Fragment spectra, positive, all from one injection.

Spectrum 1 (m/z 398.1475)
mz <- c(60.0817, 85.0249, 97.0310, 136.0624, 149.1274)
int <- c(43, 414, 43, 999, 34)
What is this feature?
Best ion formula, uncertain: C16H24N5O5S+. This spectrum alone may not be enough to confirm it. The spectrum may be mixed. RT = 2.9 min.
Assigned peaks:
- 60.0817 = C3H10N+
- 136.0624 = C5H6N5+
Candidates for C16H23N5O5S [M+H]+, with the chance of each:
- 2-Methylthioribosyl-trans-zeatin, CSc1nc(NCC=C(C)CO)c2ncn(C3OC(CO)C(O)C3O)c2n1, p=0.26
- something else, p=0.74

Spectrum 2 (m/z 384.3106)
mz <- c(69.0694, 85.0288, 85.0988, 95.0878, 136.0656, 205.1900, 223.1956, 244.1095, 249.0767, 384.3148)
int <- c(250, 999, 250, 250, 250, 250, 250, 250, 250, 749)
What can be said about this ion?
Candidate ion formulas, none certain: C22H42NO4+ 0.11. Small ions: 85.0288 C4H5O2+, 69.0694 C5H9+. RT = 2.9 min

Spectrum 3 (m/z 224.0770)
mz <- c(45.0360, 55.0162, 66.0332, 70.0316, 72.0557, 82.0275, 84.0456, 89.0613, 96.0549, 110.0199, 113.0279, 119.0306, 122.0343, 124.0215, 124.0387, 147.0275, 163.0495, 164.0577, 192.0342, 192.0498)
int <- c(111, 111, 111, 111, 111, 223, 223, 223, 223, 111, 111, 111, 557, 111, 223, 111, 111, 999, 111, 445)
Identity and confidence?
Best ion formula, uncertain: C8H10N5O3+. RT = 3.0 min.
Assigned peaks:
- 66.0332 = C4H4N+ (C4H6N4O3 lost)
- 84.0456 = C4H6NO+ (C4H4N4O2 lost)
- 96.0549 = C4H6N3+ (C4H4N2O3 lost)
- 122.0343 = C5H4N3O+ (C3H6N2O2 lost)
- 124.0387 = C6H6NO2+ (C2H4N4O lost)
- 192.0498 = C7H6N5O2+ (CH4O lost)
Candidates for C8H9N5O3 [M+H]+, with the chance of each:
- methyl 2-(2-amino-6-oxo-1,7-dihydropurin-8-yl)acetate, COC(=O)Cc1nc2nc(N)[nH]c(=O)c2[nH]1, p=0.10
- 2-amino-6-(methoxymethyl)-3,8-dihydropteridine-4,7-dione, COCc1nc2c(=O)[nH]c(N)nc2[nH]c1=O, p=0.03
- something else, p=0.87

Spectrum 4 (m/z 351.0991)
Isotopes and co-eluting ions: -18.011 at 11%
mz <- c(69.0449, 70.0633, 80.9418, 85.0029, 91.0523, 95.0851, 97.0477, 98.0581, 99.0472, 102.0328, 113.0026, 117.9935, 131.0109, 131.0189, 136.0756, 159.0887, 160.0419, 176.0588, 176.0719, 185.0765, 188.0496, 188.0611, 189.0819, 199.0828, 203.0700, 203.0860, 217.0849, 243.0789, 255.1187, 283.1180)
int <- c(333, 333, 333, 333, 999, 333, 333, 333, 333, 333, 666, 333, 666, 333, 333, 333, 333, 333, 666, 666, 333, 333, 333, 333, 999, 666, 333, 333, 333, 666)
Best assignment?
Best ion formula, uncertain: C16H19N2O5S+. RT = 3.0 min.
Assigned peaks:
- 69.0449 = C3H5N2+
- 85.0029 = C2HN2O2+
- 95.0851 = C7H11+
- 102.0328 = C7H4N+
- 136.0756 = C8H10NO+
- 160.0419 = C6H10NO2S+ (C10H9NO3 lost)
- 176.0719 = C10H10NO2+ (C6H9NO3S lost)
- 203.0700 = C12H11O3+ (C4H8N2O2S lost)
- 203.0860 = C8H15N2O2S+ (C8H4O3 lost)
- 217.0849 = C13H13O3+ (C3H6N2O2S lost)
- 243.0789 = C10H15N2O3S+ (C6H4O2 lost)

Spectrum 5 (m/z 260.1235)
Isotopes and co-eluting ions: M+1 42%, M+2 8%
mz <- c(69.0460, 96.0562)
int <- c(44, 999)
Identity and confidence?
Unknown. RT = 3.0 min

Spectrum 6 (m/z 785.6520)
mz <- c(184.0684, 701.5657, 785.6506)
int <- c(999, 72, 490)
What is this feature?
The ion is C45H90N2O6P+. RT = 2.9 min

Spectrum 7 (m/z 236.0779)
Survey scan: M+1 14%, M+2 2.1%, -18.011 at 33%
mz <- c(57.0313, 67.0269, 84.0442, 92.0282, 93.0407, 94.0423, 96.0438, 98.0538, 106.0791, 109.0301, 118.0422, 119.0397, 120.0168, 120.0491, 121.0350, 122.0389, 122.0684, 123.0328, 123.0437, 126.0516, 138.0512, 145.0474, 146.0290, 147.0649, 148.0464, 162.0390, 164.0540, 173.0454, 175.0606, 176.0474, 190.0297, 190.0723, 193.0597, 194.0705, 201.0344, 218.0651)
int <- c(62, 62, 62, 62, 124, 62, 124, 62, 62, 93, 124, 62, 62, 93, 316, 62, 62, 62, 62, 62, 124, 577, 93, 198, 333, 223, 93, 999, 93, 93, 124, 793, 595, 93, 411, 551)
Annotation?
Best ion formula, uncertain: C9H10N5O3+. Class: Pteridines and derivatives. RT = 3.0 min.
Assigned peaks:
- 84.0442 = C4H6NO+ (C5H4N4O2 lost)
- 96.0438 = C5H6NO+ (C4H4N4O2 lost)
- 147.0649 = C7H7N4+ (C2H3NO3 lost)
- 173.0454 = C8H5N4O+ (CH5NO2 lost)
- 175.0606 = C8H7N4O+ (CH3NO2 lost)
- 190.0723 = C8H8N5O+ (CH2O2 lost)
- 218.0651 = C9H8N5O2+ (H2O lost)

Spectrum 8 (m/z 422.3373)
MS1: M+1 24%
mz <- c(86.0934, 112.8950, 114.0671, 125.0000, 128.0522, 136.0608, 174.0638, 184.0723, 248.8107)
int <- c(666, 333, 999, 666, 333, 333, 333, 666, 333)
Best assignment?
The ion is C22H49NO4P+. This scan alone may not settle the call. RT = 2.9 min

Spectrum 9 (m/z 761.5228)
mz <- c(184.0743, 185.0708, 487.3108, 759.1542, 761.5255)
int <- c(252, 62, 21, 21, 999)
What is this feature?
Probably SM 38:8;O3, C43H73N2O7P, as [M+H]+. RT = 2.9 min.
Assigned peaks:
- 487.3108 = C28H44N2O3P+
- 761.5255 = C43H74N2O7P+ (precursor)

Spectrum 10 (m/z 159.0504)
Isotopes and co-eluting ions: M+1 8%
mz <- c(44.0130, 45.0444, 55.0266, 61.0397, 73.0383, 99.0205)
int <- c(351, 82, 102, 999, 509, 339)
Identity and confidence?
[M+H]+ of C4H6N4O3, probably Allantoin, NC(=O)NC1N=C(O)N=C1O. Class: Azoles. RT = 3.0 min.
Assigned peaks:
- 44.0130 = CH2NO+ (C3H5N3O2 lost)
- 73.0383 = C2H5N2O+ (C2H2N2O2 lost)
Candidates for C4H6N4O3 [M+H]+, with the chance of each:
- Allantoin, NC(=O)NC1N=C(O)N=C1O, p=0.75
- 5-diazenyl-6-hydroxy-1,3-diazinane-2,4-dione, N=NC1C(=O)NC(=O)NC1O, p=0.06
- (5-hydroxy-2-oxo-1H-imidazol-3-yl)urea, NC(=O)Nn1cc(O)[nH]c1=O, p=0.06
- something else, p=0.13

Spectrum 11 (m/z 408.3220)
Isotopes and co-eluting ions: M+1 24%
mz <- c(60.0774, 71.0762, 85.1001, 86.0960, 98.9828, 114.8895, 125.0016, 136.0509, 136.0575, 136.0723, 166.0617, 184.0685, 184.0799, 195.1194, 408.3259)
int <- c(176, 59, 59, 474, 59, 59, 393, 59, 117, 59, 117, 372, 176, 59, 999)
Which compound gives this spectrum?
The ion is C21H47NO4P+. RT = 2.9 min

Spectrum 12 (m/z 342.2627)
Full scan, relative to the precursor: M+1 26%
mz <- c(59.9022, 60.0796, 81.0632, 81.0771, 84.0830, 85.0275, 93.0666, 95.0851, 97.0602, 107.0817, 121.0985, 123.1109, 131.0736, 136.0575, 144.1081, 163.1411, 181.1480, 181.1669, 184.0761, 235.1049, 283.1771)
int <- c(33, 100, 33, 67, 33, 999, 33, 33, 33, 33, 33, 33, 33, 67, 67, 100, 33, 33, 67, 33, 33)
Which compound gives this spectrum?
Best ion formula, uncertain: C19H36NO4+. RT = 3.0 min.
Assigned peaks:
- 60.0796 = C3H10N+
- 85.0275 = C4H5O2+

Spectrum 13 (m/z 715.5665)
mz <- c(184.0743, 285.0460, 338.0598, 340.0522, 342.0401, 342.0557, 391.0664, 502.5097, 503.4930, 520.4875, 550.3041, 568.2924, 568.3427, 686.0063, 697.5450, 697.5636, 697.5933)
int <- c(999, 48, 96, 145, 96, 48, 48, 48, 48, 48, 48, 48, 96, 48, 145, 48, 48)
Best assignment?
Tentatively the lipid SM 35:2;O2 (C40H79N2O6P, [M+H]+). This scan alone may not settle the call. The spectrum may be mixed. RT = 2.9 min.
Assigned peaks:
- 697.5636 = C40H78N2O5P+ (H2O lost)

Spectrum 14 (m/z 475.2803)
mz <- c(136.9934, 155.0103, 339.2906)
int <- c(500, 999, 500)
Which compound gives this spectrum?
Best ion formula, uncertain: C24H44O7P+. Another ion of the same compound would help confirm this. RT = 2.9 min.
Assigned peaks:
- 155.0103 = C3H8O5P+
- 339.2906 = C21H39O3+ (C3H5O4P lost)

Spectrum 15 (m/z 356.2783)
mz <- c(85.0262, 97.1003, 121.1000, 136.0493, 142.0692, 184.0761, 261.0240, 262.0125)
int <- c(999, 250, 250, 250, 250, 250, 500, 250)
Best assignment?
Best ion formula, uncertain: C20H38NO4+. Some main peaks are unassigned, so the spectrum may be mixed. RT = 2.9 min

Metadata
Source: Homo sapiens
Acquired on: ABI Sciex 6600 TripleTOF
Study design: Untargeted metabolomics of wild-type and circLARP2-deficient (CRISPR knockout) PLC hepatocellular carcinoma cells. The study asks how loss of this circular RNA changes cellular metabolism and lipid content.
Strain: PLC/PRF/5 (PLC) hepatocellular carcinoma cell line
Material: Cultured cells
Genotype: circLARP2 knockout
Run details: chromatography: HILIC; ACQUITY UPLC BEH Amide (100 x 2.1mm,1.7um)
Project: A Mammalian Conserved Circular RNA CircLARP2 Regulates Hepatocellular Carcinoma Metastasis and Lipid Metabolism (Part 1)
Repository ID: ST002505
